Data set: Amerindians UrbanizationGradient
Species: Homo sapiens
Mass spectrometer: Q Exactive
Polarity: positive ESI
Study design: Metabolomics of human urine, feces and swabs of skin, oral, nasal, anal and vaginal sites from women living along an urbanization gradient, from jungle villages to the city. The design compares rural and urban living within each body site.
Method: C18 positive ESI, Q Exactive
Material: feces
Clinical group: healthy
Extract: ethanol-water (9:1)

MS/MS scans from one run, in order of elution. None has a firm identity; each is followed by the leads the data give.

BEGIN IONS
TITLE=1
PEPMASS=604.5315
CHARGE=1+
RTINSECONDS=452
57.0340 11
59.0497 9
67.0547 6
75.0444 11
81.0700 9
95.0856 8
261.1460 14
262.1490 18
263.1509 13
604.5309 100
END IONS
Tentative composition C38H70NO4+. A better scan would help confirm this. (p = 0.88).
Peaks: m/z 604.5309 C38H70NO4+ precursor | m/z 263.1509 C15H21NO3+• | m/z 95.0856 C7H11+ | m/z 81.0700 C6H9+ | m/z 75.0444 C3H7O2+ | m/z 67.0547 C5H7+ | m/z 59.0497 C3H7O+ | m/z 57.0340 C3H5O+

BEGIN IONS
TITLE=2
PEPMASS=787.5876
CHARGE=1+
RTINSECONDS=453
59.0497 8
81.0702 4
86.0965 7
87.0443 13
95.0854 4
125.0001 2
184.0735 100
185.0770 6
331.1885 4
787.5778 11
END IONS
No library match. No confident formula. Fragments with one fitting formula: 87.0443 C4H7O2+, 86.0965 C5H12N+, 59.0497 C3H7O+.

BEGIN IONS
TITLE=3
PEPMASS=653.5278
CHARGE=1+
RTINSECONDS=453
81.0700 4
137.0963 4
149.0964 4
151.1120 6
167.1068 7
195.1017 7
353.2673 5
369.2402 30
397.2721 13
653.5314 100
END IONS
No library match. No confident formula. Fragments with one fitting formula: 151.1120 C10H15O+, 149.0964 C10H13O+, 137.0963 C9H13O+, 81.0700 C6H9+.

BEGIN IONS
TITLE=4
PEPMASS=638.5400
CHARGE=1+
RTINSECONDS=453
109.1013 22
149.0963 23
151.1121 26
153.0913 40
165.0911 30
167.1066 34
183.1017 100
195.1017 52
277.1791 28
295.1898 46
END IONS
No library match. No confident formula. Fragments with one fitting formula: 151.1121 C10H15O+, 149.0963 C10H13O+, 109.1013 C8H13+.

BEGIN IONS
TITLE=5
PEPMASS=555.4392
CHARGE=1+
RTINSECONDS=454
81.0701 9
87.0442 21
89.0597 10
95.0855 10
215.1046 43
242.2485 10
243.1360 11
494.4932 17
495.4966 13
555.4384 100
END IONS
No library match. No confident formula. Fragments with one fitting formula: 95.0855 C7H11+, 89.0597 C4H9O2+, 87.0442 C4H7O2+, 81.0701 C6H9+. Possible markers: 89.0597 (polyethylene glycol unit).

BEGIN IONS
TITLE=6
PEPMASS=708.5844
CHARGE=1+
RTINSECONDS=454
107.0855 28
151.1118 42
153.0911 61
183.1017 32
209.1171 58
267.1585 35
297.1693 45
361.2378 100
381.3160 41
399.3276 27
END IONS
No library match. No confident formula. Fragments with one fitting formula: 107.0855 C8H11+.

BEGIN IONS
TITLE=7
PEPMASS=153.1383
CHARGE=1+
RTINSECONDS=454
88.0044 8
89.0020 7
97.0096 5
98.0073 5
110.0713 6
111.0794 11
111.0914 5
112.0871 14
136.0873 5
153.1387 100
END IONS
Ion formula C9H17N2+; adduct and structure open. A better scan would help confirm this.

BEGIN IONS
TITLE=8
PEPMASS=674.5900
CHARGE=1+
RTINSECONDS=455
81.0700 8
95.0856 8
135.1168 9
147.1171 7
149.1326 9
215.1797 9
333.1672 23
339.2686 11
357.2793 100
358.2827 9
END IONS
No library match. No confident formula. Fragments with one fitting formula: 149.1326 C11H17+, 147.1171 C11H15+, 135.1168 C10H15+, 95.0856 C7H11+, 81.0700 C6H9+.

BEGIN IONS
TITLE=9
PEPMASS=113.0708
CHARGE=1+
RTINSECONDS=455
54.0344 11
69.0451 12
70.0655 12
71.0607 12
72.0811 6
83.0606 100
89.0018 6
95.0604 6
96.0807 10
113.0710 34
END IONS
C5H9N2O+; most likely C5H8N2O as [M+H]+. No structure assigned. (p = 0.77).
Peaks: m/z 113.0710 C5H9N2O+ precursor | m/z 95.0604 C5H7N2+ loss of H2O | m/z 83.0606 C4H7N2+ loss of CH2O | m/z 71.0607 C3H7N2+ loss of C2H2O | m/z 70.0655 C4H8N+ loss of HNCO | m/z 69.0451 C3H5N2+ loss of C2H4O | m/z 54.0344 C3H4N+ loss of C2H5NO

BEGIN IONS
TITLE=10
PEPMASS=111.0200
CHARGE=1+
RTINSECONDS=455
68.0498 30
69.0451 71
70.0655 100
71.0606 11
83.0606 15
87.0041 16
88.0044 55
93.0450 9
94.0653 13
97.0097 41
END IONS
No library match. No confident formula.

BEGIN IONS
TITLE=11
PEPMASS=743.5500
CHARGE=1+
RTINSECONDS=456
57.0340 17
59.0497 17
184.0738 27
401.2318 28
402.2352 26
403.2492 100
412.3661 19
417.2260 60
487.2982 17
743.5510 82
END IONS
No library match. No confident formula. Fragments with one fitting formula: 59.0497 C3H7O+, 57.0340 C3H5O+.

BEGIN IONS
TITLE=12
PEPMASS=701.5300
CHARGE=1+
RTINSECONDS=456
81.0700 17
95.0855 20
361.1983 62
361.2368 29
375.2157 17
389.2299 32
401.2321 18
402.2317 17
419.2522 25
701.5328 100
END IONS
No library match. No confident formula. Fragments with one fitting formula: 95.0855 C7H11+, 81.0700 C6H9+.

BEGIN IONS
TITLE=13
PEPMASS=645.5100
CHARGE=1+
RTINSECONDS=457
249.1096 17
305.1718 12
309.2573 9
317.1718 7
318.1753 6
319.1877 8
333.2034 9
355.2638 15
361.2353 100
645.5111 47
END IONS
Tentative composition C40H69O6+. A better scan would help confirm this.

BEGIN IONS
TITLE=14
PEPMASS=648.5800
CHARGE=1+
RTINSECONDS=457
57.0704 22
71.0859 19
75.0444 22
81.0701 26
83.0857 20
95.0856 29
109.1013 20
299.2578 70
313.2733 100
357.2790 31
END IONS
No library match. No confident formula. Fragments with one fitting formula: 109.1013 C8H13+, 95.0856 C7H11+, 83.0857 C6H11+, 81.0701 C6H9+, 75.0444 C3H7O2+, 71.0859 C5H11+, 57.0704 C4H9+.

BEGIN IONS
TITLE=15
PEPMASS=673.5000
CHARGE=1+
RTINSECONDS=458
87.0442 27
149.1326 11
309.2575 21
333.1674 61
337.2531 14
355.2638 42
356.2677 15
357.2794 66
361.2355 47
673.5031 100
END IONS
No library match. No confident formula. Fragments with one fitting formula: 149.1326 C11H17+, 87.0442 C4H7O2+.

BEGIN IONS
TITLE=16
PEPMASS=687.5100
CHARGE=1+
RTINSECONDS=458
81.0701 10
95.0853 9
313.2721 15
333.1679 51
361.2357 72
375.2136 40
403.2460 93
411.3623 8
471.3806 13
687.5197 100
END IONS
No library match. No confident formula. Fragments with one fitting formula: 95.0853 C7H11+, 81.0701 C6H9+.

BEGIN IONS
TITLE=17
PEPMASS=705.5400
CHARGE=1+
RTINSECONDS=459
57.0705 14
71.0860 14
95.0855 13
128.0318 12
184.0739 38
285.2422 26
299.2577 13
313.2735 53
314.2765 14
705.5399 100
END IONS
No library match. No confident formula. Fragments with one fitting formula: 95.0855 C7H11+, 71.0860 C5H11+, 57.0705 C4H9+.

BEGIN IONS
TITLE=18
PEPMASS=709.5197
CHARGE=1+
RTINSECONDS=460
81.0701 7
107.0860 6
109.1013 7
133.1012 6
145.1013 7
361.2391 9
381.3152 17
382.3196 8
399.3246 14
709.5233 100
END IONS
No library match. No confident formula. Fragments with one fitting formula: 145.1013 C11H13+, 109.1013 C8H13+, 107.0860 C8H11+, 81.0701 C6H9+.

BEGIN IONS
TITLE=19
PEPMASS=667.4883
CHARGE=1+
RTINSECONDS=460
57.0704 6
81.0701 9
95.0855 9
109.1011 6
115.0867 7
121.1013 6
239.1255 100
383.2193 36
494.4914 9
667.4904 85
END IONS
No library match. No confident formula. Fragments with one fitting formula: 115.0867 C5H11N2O+, 109.1011 C8H13+, 95.0855 C7H11+, 81.0701 C6H9+, 57.0704 C4H9+.

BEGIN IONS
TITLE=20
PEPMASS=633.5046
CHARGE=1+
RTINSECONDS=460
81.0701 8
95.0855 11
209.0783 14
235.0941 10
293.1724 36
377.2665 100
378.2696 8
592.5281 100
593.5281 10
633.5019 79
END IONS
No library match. No confident formula. Fragments with one fitting formula: 95.0855 C7H11+, 81.0701 C6H9+.

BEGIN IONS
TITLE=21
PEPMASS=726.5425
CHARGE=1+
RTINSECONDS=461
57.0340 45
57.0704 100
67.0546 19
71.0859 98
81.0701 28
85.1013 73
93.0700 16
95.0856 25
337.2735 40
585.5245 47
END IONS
Tentative composition C41H77NO7P+. (p = 0.50).
Peaks: m/z 585.5245 C39H69O3+ | m/z 337.2735 C21H37O3+ | m/z 95.0856 C7H11+ | m/z 93.0700 C7H9+ | m/z 85.1013 C6H13+ | m/z 81.0701 C6H9+ | m/z 71.0859 C5H11+ | m/z 67.0546 C5H7+ | m/z 57.0704 C4H9+ | m/z 57.0340 C3H5O+

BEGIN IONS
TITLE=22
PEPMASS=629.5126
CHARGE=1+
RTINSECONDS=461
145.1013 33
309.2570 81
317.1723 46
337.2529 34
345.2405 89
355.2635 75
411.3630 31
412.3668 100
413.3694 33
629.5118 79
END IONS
Tentative composition C40H69O5+. Another ion of the same compound would help confirm this. (p = 0.82).
Peaks: m/z 629.5118 C40H69O5+ precursor | m/z 411.3630 C29H47O+ | m/z 355.2635 C24H35O2+ | m/z 337.2529 C24H33O+ | m/z 309.2570 C23H33+ | m/z 145.1013 C11H13+

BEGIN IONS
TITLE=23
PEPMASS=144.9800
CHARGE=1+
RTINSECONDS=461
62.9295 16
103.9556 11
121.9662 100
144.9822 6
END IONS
Likely inorganic or metal-containing ion. A better scan would help confirm this. (p = 0.78)

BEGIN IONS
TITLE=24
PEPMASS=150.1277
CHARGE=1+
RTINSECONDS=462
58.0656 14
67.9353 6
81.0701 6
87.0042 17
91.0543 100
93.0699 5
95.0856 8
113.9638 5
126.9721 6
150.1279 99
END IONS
Tentatively Benzyltrimethylammonium, C[N+](C)(C)Cc1ccccc1 (C10H16N, [M]+). Class: Benzene and substituted derivatives. (p = 0.69).
Structure candidates for C10H16N [M]+, most likely first: Benzyltrimethylammonium, C[N+](C)(C)Cc1ccccc1, p=0.69 | not listed, p=0.31
Peaks: m/z 150.1279 C10H16N+ precursor | m/z 95.0856 C7H11+ loss of C3H5N | m/z 93.0699 C7H9+ loss of C3H7N | m/z 91.0543 C7H7+ loss of C3H9N | m/z 81.0701 C6H9+ loss of C4H7N | m/z 58.0656 C3H8N+ loss of C7H8

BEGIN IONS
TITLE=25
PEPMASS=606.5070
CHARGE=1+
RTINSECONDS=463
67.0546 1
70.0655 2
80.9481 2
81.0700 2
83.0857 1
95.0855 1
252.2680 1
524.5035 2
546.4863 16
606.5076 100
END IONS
Tentative composition C37H68NO5+. A better scan would help confirm this. (p = 0.75).
Peaks: m/z 606.5076 C37H68NO5+ precursor | m/z 546.4863 C35H64NO3+ loss of C2H4O2 | m/z 524.5035 C33H66NO3+ loss of C4H2O2 | m/z 252.2680 C17H34N+ | m/z 95.0855 C7H11+ | m/z 83.0857 C6H11+ | m/z 81.0700 C6H9+ | m/z 70.0655 C4H8N+ | m/z 67.0546 C5H7+

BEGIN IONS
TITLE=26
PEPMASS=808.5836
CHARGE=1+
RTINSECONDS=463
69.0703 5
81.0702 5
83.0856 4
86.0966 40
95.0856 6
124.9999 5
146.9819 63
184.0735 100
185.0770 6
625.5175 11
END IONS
Tentative composition C44H84NNaO8P+. (p = 0.52).
Peaks: m/z 146.9819 C2H5NaO4P+ | m/z 95.0856 C7H11+ | m/z 86.0966 C5H12N+ | m/z 83.0856 C6H11+ | m/z 81.0702 C6H9+ | m/z 69.0703 C5H9+

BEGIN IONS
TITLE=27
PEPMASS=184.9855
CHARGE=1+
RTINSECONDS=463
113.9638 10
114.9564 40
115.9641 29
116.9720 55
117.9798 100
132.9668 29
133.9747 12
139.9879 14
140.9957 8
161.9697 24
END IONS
Likely inorganic or metal-containing ion. (p = 0.80)

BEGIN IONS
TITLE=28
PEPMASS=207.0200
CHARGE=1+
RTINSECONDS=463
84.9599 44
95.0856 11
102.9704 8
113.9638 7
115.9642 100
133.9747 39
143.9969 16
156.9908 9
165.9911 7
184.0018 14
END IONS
Likely inorganic or metal-containing ion. (p = 0.80)

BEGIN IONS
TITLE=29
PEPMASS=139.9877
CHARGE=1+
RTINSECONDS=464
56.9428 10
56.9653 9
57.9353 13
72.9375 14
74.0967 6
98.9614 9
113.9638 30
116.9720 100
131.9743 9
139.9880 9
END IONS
Likely inorganic or metal-containing ion. (p = 0.80)

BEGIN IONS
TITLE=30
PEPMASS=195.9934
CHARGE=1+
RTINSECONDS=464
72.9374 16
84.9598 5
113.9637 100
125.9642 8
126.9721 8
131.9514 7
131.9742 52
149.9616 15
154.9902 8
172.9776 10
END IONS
Likely inorganic or metal-containing ion. (p = 0.80)
